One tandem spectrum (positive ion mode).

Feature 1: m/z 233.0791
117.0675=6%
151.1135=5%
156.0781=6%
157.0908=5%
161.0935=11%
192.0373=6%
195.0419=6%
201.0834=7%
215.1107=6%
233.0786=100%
Ion formula probably C11H14NaO4+. This ion alone may not settle the call. Eluted at 179 s.

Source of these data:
Source: Homo sapiens
Acquired on: maXis
Material: skin swab
Dataset: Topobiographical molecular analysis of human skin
